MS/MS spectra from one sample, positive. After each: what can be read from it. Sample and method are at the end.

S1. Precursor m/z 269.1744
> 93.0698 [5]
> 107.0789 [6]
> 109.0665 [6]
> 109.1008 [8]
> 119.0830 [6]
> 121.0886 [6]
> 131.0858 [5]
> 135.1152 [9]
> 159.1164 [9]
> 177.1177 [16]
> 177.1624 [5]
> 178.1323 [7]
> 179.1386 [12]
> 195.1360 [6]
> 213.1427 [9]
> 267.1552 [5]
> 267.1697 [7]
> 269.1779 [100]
Ion formula probably C15H25O4+. It comes off at 238 s.

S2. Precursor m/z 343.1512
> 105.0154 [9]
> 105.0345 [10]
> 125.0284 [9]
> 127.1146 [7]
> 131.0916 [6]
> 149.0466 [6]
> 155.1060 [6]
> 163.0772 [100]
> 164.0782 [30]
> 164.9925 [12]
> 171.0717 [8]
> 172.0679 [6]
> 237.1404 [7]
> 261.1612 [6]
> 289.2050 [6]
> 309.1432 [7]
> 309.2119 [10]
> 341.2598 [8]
Tentatively Di(propylene glycol) dibenzoate, CC(COCC(C)OC(=O)c1ccccc1)OC(=O)c1ccccc1 (C20H22O5, [M+H]+). It comes off at 238 s.
Chance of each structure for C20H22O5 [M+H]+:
- Di(propylene glycol) dibenzoate, CC(COCC(C)OC(=O)c1ccccc1)OC(=O)c1ccccc1 (0.54)
- none of these (0.46)

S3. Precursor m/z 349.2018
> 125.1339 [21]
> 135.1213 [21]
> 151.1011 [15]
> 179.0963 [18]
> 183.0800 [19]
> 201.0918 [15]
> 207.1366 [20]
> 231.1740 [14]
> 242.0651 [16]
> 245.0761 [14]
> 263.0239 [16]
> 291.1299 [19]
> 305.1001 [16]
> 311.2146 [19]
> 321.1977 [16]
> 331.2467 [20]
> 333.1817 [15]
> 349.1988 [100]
Ion formula probably C18H30NaO5+. Another ion of the same compound would help confirm this. It comes off at 241 s.

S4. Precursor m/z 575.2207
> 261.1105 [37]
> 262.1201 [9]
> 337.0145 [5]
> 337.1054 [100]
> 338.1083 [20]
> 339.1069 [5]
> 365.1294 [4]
Ion formula probably C31H36NaO9+. It comes off at 242 s.

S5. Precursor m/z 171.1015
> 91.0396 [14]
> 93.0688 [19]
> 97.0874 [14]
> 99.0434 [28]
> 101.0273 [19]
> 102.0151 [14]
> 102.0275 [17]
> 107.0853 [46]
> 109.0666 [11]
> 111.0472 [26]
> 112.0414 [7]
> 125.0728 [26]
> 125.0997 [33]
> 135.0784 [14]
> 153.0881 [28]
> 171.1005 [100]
Ion formula C9H15O3+; adduct and structure open. A better scan would help confirm this. It comes off at 245 s.

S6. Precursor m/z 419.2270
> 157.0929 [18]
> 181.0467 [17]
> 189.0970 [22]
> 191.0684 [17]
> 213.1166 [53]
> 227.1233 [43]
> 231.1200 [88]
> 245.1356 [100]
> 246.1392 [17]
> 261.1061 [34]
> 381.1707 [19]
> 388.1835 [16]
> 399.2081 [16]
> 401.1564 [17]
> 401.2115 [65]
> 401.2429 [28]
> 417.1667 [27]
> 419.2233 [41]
Ion formula probably C20H35O9+. A better scan would help confirm this. Some main peaks are unassigned, so the spectrum may be mixed. It comes off at 245 s.

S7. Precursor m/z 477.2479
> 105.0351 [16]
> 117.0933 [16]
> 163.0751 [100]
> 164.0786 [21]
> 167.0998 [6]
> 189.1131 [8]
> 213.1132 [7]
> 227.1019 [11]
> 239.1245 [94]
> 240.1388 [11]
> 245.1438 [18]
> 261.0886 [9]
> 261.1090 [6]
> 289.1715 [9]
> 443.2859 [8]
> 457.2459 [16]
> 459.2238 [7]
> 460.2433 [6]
Ion formula C26H37O8+; adduct and structure open. Another ion of the same compound would help confirm this. Some main peaks are unassigned, so the spectrum may be mixed. It comes off at 249 s.

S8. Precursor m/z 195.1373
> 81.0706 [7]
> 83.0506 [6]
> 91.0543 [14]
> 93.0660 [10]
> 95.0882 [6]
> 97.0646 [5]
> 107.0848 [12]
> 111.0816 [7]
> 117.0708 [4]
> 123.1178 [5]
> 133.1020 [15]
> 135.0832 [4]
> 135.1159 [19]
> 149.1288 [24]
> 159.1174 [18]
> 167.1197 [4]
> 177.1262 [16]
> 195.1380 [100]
Ion formula C12H19O2+; adduct and structure open. It comes off at 250 s.

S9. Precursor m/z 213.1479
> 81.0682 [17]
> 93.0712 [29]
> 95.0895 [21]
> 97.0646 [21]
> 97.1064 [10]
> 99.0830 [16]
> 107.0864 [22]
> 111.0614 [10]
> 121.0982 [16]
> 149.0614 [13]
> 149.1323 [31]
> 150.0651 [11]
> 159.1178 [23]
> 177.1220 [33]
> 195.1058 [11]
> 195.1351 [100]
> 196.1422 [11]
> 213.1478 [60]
Ion formula C12H21O3+; adduct and structure open. A better scan would help confirm this. It comes off at 250 s.

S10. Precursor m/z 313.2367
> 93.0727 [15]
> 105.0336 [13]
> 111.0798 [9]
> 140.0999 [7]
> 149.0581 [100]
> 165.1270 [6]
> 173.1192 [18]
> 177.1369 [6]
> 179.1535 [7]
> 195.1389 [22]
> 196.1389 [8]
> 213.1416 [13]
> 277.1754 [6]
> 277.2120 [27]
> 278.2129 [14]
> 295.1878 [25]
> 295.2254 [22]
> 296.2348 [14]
Ion formula probably C18H33O4+. It comes off at 250 s.

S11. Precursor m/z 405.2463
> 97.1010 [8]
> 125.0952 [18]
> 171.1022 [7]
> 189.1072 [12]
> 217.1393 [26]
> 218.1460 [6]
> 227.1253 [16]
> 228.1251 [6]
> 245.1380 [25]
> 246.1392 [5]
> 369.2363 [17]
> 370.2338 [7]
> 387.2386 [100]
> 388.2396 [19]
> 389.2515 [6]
Ion formula probably C20H37O8+. It comes off at 251 s.

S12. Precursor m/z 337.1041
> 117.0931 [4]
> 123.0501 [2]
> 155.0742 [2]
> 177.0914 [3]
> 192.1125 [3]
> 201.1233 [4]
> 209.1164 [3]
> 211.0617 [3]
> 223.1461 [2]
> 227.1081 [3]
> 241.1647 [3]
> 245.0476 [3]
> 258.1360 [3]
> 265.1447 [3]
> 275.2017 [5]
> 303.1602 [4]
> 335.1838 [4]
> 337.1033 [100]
Ion formula C18H18NaO5+; adduct and structure open. Another ion of the same compound would help confirm this. It comes off at 251 s.

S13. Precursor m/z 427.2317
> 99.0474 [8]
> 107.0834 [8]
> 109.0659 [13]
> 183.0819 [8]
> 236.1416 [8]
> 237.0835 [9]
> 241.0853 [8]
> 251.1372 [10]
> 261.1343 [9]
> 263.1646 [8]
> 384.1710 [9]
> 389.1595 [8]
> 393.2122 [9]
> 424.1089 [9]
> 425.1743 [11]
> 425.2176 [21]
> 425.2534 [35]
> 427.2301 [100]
Ion formula C20H36NaO8+; adduct and structure open. Another ion of the same compound would help confirm this. It comes off at 252 s.

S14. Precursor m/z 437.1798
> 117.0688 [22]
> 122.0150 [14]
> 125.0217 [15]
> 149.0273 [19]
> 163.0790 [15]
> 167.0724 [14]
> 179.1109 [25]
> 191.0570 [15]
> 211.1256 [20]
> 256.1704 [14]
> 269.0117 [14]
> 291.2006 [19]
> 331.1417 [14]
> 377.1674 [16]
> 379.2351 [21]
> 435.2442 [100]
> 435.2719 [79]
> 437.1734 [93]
Ion formula probably C20H30NaO9+. A better scan would help confirm this. Some main peaks are unassigned, so the spectrum may be mixed. It comes off at 253 s.

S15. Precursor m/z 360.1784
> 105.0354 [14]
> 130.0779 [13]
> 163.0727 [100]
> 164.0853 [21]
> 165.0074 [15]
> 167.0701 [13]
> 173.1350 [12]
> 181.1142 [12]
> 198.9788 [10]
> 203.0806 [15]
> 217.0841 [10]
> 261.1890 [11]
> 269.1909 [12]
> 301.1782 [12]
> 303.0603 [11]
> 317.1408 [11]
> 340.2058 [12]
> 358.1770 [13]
Ion formula probably C20H26NO5+. A better scan would help confirm this. Some main peaks are unassigned, so the spectrum may be mixed. It comes off at 253 s.

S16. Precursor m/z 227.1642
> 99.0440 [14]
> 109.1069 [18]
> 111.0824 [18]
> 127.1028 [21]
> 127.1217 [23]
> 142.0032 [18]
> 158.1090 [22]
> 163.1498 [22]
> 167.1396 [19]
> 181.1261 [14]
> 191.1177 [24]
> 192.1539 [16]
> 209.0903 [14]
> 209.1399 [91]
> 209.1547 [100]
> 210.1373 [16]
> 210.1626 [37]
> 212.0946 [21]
Ion formula probably C13H23O3+. Some main peaks are unassigned, so the spectrum may be mixed. It comes off at 253 s.

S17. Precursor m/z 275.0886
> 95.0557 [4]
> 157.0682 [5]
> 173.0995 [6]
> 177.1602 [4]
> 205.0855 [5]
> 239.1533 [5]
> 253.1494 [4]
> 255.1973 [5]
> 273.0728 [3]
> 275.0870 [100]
Ion formula C13H16NaO5+; adduct and structure open. Another ion of the same compound would help confirm this. It comes off at 254 s.

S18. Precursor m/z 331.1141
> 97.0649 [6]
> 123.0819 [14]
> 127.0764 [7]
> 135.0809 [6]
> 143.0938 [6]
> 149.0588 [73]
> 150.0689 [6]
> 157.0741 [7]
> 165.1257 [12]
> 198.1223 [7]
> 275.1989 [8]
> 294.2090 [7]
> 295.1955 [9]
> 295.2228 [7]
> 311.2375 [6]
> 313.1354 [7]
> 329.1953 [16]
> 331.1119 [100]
Low-mass fragments fit 123.0819 C8H11O+. It comes off at 257 s.

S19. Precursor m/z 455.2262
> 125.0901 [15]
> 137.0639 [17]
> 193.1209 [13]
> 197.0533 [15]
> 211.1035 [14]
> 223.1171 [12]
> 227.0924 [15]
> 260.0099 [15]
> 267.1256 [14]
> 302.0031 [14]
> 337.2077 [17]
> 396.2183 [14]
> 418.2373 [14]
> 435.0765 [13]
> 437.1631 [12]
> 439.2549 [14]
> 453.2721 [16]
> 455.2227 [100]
Ion formula probably C21H36NaO9+. Another ion of the same compound would help confirm this. Some main peaks are unassigned, so the spectrum may be mixed. It comes off at 259 s.

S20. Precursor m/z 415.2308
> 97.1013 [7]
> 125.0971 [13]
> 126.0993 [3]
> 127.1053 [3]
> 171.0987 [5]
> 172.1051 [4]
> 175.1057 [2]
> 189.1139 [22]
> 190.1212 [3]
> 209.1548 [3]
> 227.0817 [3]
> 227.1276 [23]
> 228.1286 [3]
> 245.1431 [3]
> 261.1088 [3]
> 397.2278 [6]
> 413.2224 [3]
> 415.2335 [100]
Ion formula probably C21H35O8+. Possibly formed in the source. It comes off at 260 s.

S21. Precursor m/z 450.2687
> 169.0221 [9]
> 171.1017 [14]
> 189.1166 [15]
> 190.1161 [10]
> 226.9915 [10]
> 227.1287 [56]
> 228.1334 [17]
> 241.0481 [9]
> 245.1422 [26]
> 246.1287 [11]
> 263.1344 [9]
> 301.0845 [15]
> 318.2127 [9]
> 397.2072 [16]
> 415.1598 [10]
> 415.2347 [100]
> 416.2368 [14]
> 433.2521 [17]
Ion formula probably C21H40NO9+. It comes off at 261 s.

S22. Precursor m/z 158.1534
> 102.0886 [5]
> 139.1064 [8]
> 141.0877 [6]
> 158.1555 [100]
Ion formula probably C9H20NO+. It comes off at 263 s.

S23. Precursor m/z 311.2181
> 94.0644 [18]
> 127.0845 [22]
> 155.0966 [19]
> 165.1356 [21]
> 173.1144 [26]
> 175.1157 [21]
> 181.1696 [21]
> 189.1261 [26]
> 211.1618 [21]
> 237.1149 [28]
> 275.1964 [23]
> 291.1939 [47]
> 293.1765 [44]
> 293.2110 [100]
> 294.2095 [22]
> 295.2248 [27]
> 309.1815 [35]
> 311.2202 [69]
Ion formula C18H31O4+; adduct and structure open. A better scan would help confirm this. Some main peaks are unassigned, so the spectrum may be mixed. It comes off at 264 s.

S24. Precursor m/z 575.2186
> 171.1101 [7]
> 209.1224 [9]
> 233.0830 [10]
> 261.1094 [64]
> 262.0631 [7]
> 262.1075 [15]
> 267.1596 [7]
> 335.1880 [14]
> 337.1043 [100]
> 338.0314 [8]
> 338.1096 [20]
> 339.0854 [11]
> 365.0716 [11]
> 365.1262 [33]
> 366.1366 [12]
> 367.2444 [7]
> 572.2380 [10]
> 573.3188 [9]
Ion formula probably C31H36NaO9+. A better scan would help confirm this. It comes off at 265 s.

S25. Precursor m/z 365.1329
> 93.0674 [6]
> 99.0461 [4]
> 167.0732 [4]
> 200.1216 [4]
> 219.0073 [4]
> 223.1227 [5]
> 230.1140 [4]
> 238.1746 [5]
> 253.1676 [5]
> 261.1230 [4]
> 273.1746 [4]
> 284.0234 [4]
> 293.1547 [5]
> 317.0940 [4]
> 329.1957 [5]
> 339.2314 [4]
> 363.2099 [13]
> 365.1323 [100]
Ion formula probably C20H22NaO5+. Another ion of the same compound would help confirm this. It comes off at 265 s.

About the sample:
Organism: Homo sapiens
Instrument: maXis
Method: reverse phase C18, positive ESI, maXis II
Treatment: decomposition of donor body outdoors
Extract: 80% methanol
Clinical group: deceased
Material: skin swab
Dataset: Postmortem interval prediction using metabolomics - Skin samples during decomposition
